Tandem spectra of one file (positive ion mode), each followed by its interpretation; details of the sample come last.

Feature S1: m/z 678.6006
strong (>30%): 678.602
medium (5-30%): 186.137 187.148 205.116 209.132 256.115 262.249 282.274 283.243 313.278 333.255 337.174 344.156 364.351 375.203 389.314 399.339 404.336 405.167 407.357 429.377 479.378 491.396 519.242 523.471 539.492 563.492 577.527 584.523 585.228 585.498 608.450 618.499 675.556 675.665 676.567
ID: Composition C40H81NNaO5+; not identified further. This ion alone may not settle the call. Retention 9.7 min.

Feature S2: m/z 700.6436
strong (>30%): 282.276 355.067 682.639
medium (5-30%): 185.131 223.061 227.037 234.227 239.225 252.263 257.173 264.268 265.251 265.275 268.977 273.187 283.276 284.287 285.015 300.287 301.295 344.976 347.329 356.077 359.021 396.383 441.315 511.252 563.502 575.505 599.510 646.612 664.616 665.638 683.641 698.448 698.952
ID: Composition C42H86NO6+; not identified further. Much of the strong signal is not assigned to this ion. Retention 9.8 min.

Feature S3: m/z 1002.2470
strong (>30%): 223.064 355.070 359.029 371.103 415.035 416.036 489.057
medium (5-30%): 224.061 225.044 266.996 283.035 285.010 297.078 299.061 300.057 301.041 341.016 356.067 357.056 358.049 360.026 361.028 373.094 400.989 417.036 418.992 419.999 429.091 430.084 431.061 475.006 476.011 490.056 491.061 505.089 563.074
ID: Reads as siloxane background ion. Confidence 0.95. Retention 10.0 min.

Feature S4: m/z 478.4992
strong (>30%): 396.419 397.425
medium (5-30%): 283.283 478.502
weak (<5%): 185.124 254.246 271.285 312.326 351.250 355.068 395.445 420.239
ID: Ion formula probably C32H64NO+. A better scan would help confirm this. Confidence 0.68. Retention 10.0 min.
Fragment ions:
- 478.502 C32H64NO+ (precursor)
- 396.419 C26H54NO+

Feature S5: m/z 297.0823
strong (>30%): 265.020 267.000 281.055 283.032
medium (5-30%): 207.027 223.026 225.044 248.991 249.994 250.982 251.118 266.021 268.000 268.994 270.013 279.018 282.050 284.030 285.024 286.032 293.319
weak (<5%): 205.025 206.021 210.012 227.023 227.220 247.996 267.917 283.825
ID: Reads as siloxane background ion. A better scan would help confirm this. Confidence 0.93. Retention 10.0 min.

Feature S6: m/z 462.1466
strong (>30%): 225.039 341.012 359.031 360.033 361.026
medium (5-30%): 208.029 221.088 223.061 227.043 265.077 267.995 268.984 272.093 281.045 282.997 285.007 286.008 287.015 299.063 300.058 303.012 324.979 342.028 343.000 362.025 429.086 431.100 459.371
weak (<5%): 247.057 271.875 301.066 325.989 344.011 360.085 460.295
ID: Reads as siloxane background ion. Confidence 0.95. Retention 10.1 min.

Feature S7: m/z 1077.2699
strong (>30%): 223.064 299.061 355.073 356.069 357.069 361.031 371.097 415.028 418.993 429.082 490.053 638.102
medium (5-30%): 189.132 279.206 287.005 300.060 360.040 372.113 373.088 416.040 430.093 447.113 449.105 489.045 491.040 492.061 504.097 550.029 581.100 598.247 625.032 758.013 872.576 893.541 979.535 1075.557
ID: Ion formula probably C48H53O28+. Confidence 0.54. Retention 10.2 min.
Fragment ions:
- 625.032 C24H17O20+
- 490.053 C25H14O11+•
- 489.045 C25H13O11+
- 447.113 C18H23O13+
- 430.093 C14H22O15+•
- 429.082 C21H17O10+
- 418.993 C10H11O18+
- 415.028 C19H11O11+
- 372.113 C27H16O2+•
- 371.097 C16H19O10+
- 355.073 C8H19O15+
- 299.061 C9H15O11+
- 287.005 C10H7O10+

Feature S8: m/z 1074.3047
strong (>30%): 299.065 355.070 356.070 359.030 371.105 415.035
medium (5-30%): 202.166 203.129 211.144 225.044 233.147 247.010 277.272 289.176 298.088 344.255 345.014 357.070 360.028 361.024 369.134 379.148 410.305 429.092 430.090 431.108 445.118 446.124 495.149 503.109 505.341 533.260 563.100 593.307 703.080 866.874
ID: Reads as siloxane background ion. A better scan would help confirm this. Confidence 0.93. Retention 10.2 min.

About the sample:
MS platform: maXis
This injection: method: C18 reversed phase, ESI, maXis Q-TOF; run type: blank
Data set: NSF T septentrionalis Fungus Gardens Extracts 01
